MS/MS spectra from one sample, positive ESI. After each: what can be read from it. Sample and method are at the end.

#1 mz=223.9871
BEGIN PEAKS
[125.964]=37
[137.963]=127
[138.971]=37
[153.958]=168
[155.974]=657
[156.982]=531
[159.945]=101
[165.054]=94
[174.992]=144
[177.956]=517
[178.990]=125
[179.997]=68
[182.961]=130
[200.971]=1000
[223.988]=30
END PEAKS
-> Reads as inorganic or metal-containing ion. Confidence 0.80. Retention time: 1532 s.

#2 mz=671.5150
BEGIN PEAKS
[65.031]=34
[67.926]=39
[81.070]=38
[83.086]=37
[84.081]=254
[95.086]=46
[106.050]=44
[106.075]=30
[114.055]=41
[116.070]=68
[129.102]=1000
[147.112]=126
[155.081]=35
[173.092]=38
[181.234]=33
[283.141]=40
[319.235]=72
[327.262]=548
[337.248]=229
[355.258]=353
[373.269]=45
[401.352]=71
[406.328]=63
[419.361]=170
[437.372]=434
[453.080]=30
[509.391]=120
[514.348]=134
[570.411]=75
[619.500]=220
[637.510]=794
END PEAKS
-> Small ions: 147.112 C6H15N2O2+, 129.102 C6H13N2O+, 116.070 C5H10NO2+, 84.081 C5H10N+. Often a marker: 84.081 (lysine or pipecolate immonium); isomers are possible. Retention time: 1534 s.

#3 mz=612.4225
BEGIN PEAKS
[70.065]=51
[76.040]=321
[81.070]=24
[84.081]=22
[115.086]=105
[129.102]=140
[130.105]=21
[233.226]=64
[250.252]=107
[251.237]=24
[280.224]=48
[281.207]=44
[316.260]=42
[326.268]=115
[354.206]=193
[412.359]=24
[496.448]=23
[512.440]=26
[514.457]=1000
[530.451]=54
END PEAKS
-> Best ion formula, uncertain: C32H63NNaO6S+. This ion alone may not settle the call. Confidence 0.61. Retention time: 1534 s.
Peaks: 70.065 = C4H8N+; 76.040 = C2H6NO2+; 233.226 = C17H29+; 250.252 = C17H32N+; 280.224 = C15H31NNaO2+; 316.260 = C19H35NNaO+; 326.268 = C19H36NO3+; 354.206 = C17H33NNaO3S+; 514.457 = C32H61NNaO2+

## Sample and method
Organism: Leeuwenhoekiella aequorea
Instrument: Q Exactive Plus
Preparation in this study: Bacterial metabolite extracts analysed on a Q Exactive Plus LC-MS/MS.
Setting: Wadden Sea isolate
Material: bacterial metabolite extract
Title: microbeMASST submission MPI Bremen
Repository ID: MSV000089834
